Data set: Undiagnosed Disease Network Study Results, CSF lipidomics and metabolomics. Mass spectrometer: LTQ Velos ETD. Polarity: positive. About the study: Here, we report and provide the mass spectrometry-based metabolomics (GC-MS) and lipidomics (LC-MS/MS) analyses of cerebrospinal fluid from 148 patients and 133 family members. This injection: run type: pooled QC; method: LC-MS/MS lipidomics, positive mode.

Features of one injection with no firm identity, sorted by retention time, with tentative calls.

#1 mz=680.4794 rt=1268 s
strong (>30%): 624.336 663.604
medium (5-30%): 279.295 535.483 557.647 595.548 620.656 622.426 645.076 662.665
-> Best ion formula, uncertain: C42H67NO4P+. Another ion of the same compound would help confirm this.

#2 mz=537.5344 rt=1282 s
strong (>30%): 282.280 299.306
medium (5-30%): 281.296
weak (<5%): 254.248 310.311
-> Likely N-[2-(hexadecanoylamino)ethyl]hexadecanamide, CCCCCCCCCCCCCCCC(=O)NCCNC(=O)CCCCCCCCCCCCCCC or a close isomer (C34H68N2O2, [M+H]+).
Ranked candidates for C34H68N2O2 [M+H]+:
  N-[2-(hexadecanoylamino)ethyl]hexadecanamide, CCCCCCCCCCCCCCCC(=O)NCCNC(=O)CCCCCCCCCCCCCCC 0.73
  2-hexyl-N-[2-(2-hexyldecanoylamino)ethyl]decanamide, CCCCCCCCC(CCCCCC)C(=O)NCCNC(=O)C(CCCCCC)CCCCCCCC 0.04
  none of these 0.23
Peaks:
  281.296 C18H37N2+
  282.280 C18H36NO+
  299.306 C18H39N2O+

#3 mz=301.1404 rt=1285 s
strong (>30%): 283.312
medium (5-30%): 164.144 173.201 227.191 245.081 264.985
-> No formula scored well. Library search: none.

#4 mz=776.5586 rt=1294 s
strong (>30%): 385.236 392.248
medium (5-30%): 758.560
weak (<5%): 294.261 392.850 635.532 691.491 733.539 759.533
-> The ion is C45H79NO7P+. A better scan would help confirm this.
Peaks:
  392.248 C23H37O3P+•

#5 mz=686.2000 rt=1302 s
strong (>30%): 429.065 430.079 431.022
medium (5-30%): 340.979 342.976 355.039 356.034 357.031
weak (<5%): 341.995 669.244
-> Likely siloxane background ion. A better scan would help confirm this.

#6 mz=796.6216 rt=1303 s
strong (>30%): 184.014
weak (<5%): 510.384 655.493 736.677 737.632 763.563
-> Best ion formula, uncertain: C46H87NO7P+. Another ion of the same compound would help confirm this.

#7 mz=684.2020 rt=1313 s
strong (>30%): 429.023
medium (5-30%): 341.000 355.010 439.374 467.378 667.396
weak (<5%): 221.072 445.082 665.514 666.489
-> Likely siloxane background ion. A better scan would help confirm this.

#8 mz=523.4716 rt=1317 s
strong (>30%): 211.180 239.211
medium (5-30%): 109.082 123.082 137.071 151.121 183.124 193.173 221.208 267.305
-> The ion is C33H63O4+. A better scan would help confirm this.

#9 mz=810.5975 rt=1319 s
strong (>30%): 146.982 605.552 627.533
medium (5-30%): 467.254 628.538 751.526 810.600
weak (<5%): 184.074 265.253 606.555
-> The ion is C44H86NNaO8P+. A better scan would help confirm this.
Peaks:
  146.982 C2H5NaO4P+
  467.254 C23H41NaO6P+
  605.552 C39H73O4+
  627.533 C39H72NaO4+
  751.526 C41H77NaO8P+ (C3H9N lost)
  810.600 precursor

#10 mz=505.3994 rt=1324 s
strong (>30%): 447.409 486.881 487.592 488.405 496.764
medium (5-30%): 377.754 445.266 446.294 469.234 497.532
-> Best ion formula, uncertain: C30H53N2O4+. A better scan would help confirm this.

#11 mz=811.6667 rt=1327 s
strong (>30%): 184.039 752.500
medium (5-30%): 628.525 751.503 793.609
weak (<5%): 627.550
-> Likely formula C47H91N2O6P ([M+H]+, ion C47H92N2O6P+). A better scan would help confirm this.
Peaks:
  184.039 C11H6NO2+

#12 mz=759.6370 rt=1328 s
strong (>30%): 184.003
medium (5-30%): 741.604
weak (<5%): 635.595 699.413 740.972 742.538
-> Best ion formula, uncertain: C43H88N2O6P+. A better scan would help confirm this.

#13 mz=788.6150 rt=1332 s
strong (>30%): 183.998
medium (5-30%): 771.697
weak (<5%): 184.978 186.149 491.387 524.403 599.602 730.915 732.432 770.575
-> Best ion formula, uncertain: C44H87NO8P+. A better scan would help confirm this. Much of the strong signal is not assigned to this ion.

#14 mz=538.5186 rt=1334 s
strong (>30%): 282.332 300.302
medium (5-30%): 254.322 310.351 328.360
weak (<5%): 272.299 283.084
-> Best ion formula, uncertain: C34H68NO3+. A better scan would help confirm this. Much of the strong signal is not assigned to this ion.

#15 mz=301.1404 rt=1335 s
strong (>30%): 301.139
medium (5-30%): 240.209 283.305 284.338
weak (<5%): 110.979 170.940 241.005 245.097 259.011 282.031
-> Best ion formula, uncertain: C16H22NaO4+. A better scan would help confirm this.

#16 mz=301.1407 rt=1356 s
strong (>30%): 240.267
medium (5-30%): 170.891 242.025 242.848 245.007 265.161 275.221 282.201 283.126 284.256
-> The ion is C16H22NaO4+. Another ion of the same compound would help confirm this.

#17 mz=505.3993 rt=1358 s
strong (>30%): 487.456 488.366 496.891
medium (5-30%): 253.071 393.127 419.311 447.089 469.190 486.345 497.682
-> Best ion formula, uncertain: C30H53N2O4+. A better scan would help confirm this.

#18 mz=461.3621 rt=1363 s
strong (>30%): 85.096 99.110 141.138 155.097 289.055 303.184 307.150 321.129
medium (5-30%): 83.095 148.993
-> The ion is C29H49O4+. A better scan would help confirm this. Much of the strong signal is not assigned to this ion.

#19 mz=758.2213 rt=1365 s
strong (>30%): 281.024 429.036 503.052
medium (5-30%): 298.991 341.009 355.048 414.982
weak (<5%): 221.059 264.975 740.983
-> Likely siloxane background ion. A better scan would help confirm this.

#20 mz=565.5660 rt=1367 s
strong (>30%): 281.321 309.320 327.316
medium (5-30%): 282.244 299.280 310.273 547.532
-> Best ion formula, uncertain: C36H73N2O2+. A better scan would help confirm this.

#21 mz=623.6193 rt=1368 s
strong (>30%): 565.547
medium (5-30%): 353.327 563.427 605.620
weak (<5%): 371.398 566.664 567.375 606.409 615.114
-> Likely inorganic or metal-containing ion.

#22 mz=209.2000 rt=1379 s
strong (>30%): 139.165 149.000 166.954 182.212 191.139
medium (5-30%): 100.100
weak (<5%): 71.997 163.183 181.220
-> Likely siloxane background ion. A better scan would help confirm this.

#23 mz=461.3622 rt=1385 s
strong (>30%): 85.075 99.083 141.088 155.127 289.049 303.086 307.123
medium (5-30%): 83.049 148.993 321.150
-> The ion is C29H49O4+. A better scan would help confirm this. Much of the strong signal is not assigned to this ion.

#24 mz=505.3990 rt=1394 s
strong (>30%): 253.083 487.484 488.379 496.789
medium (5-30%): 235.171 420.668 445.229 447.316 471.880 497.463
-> Best ion formula, uncertain: C30H53N2O4+. A better scan would help confirm this.

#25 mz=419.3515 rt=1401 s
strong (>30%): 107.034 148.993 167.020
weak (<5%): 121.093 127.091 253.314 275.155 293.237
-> Best ion formula, uncertain: C27H47O3+. A better scan would help confirm this. Much of the strong signal is not assigned to this ion.

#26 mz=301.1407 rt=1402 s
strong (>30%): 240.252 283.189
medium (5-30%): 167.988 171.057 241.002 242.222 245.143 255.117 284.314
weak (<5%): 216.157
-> The ion is C16H22NaO4+. Another ion of the same compound would help confirm this.

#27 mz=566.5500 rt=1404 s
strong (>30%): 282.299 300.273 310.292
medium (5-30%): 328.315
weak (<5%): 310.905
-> The ion is C36H72NO3+. A better scan would help confirm this. Much of the strong signal is not assigned to this ion.

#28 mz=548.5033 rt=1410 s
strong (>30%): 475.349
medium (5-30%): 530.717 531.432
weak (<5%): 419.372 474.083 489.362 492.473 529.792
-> The ion is C35H66NO3+. A better scan would help confirm this. Much of the strong signal is not assigned to this ion.

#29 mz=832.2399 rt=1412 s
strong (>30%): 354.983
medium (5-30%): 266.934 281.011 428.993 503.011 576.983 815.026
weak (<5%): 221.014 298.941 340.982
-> Likely siloxane background ion. A better scan would help confirm this.

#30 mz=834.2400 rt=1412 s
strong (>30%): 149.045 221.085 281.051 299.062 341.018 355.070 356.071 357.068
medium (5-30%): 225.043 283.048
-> Fragments with one fitting formula: 149.045 C5H9O5+. No formula scored well. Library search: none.

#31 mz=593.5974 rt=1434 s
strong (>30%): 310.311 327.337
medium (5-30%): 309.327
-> Likely CCCCCCCCCCCCCCCCCC(=O)NCCNC(=O)CCCCCCCCCCCCCCCCC or a close isomer (C38H76N2O2, [M+H]+). Class: Fatty Acyls.
Ranked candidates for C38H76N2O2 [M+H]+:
  CCCCCCCCCCCCCCCCCC(=O)NCCNC(=O)CCCCCCCCCCCCCCCCC 0.75
  none of these 0.25
Peaks:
  309.327 C20H41N2+
  310.311 C20H40NO+
  327.337 C20H43N2O+

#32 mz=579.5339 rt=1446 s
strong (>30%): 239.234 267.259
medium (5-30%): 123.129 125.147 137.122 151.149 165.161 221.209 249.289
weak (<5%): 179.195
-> The ion is C37H71O4+. A better scan would help confirm this.

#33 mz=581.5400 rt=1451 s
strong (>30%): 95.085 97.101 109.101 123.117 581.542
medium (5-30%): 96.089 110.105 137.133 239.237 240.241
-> Fragments with one fitting formula: 137.133 C10H17+, 123.117 C9H15+, 109.101 C8H13+, 97.101 C7H13+, 95.085 C7H11+. No formula scored well. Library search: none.

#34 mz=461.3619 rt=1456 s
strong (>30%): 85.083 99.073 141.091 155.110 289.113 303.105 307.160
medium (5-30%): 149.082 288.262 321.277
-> The ion is C29H49O4+. A better scan would help confirm this. Much of the strong signal is not assigned to this ion.
